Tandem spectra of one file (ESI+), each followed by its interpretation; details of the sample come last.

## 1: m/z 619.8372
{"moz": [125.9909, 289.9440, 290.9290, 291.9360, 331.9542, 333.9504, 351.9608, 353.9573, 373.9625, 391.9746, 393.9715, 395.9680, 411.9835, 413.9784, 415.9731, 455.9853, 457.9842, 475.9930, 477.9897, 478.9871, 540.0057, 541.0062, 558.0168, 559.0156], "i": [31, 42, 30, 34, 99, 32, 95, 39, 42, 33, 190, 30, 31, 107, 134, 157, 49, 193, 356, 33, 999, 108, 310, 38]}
Reads as inorganic or metal-containing ion. RT = 271 s

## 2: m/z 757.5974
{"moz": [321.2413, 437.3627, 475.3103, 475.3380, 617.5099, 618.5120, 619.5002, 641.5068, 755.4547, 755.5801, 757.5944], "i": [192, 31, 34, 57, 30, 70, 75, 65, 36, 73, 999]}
Ion formula probably C45H82NaO7+. RT = 771 s

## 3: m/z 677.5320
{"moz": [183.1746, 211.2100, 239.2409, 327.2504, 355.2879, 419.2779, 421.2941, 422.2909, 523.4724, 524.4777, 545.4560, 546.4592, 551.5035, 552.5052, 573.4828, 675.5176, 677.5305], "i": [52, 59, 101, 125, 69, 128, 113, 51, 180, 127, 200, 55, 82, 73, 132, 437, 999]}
Ion formula probably C39H74NaO7+. RT = 762 s

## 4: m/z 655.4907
{"moz": [90.9771, 211.2037, 355.2841, 377.2695, 378.2716, 405.2986, 406.2840, 427.2825, 428.2764, 545.4547, 546.4632, 567.4413, 589.4241, 589.4822, 590.4861, 591.4511, 655.4901], "i": [42, 33, 183, 41, 30, 51, 28, 60, 29, 125, 53, 101, 27, 535, 139, 79, 999], "assignment": ["", "", "", "C23H37O4+", "", "C23H42NaO4+", "", "C25H40NaO4+", "", "C33H62NaO4+", "", "", "", "", "", "", "C39H68NaO6+ precursor"]}
C39H68NaO6+; most likely C39H68O6 as [M+Na]+. No structure assigned. RT = 722 s

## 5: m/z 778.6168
{"moz": [124.0858, 236.2361, 607.4894, 613.4898, 639.5052, 778.6176], "i": [10, 14, 11, 20, 19, 999], "assignment": ["", "C14H31NNa+", "C35H68NaO6+", "", "", "C44H85NNaO8+ precursor"]}
Probably HexCer 38:1;O2, C44H85NO8, as [M+Na]+. RT = 700 s

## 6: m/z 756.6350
{"moz": [101.0716, 164.0137, 184.0699, 224.2331, 236.2370, 237.2416, 254.2475, 340.3629, 558.5577, 560.5739, 576.5724, 577.5753, 621.4885, 701.5244, 738.6237, 739.6293, 753.5693, 754.5527], "i": [104, 42, 117, 79, 999, 126, 137, 43, 65, 51, 149, 49, 74, 44, 79, 67, 91, 42], "assignment": ["", "", "", "", "C16H30N+", "", "C16H32NO+", "", "", "", "C38H74NO2+", "", "", "", "C44H84NO7+ (loss of H2O)", "", "", ""]}
Tentatively the lipid HexCer 38:1;O2 (C44H85NO8, [M+H]+). Another ion of the same compound would help confirm this. RT = 701 s

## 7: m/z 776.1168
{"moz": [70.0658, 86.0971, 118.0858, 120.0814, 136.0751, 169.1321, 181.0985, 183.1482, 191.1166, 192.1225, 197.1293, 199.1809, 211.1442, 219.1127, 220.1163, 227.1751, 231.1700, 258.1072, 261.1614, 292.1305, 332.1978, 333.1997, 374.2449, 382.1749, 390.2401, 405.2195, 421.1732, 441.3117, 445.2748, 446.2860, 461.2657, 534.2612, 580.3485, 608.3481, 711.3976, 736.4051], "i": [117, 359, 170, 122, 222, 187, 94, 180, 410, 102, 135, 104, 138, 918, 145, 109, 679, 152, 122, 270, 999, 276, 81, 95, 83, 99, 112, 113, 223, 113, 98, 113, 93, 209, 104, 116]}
By mass alone: 120.0814 C8H10N+, 118.0858 C5H12NO2+, 86.0971 C5H12N+, 70.0658 C4H8N+. Commonly read as 86.0971 (leucine or isoleucine immonium), though other structures fit. RT = 319 s

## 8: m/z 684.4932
{"moz": [211.2065, 261.2206, 263.2375, 265.2530, 285.2440, 306.2801, 335.2598, 336.2642, 337.2670, 350.2431, 409.3300, 519.3658, 547.4730, 548.4773], "i": [67, 32, 73, 70, 38, 45, 378, 130, 34, 49, 33, 136, 999, 175], "assignment": ["C14H27O+", "", "C18H31O+", "C18H33O+", "", "C20H36NO+", "C21H35O3+", "", "", "", "", "", "C35H63O4+", ""]}
C38H71NO7P+; most likely C38H72NO8P as [M+H-H2O]+. No structure assigned. RT = 633 s.
Structure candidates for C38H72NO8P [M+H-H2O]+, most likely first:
CCCCCC=CCC=CCCCCCCCC(=O)OC(COC(=O)CCCCCCCCCCCCC)COP(=O)(O)OCCNC (0.24)
CCCCCC=CCC=CCCCCCCCC(=O)OCC(COP(=O)(O)OCCNC)OC(=O)CCCCCCCCCCCCC (0.16)
none of these (0.60)

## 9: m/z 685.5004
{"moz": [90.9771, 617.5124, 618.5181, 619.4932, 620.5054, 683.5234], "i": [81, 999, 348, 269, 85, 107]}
Ranked ion formulas (unconfirmed): C46H69O2S+ 0.09. RT = 772 s

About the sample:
Source given for the study: food metagenome
Acquired on: maXis
Sample: material: Cream_heavy_whipped_unsweetened; extract: ethanol-water (9:1); setting: liquid; method: C18 reverse phase UHPLC, ESI positive, Bruker maXis impact HD
Data set: GFOP - Food - Beverage - Data set 1
Keywords: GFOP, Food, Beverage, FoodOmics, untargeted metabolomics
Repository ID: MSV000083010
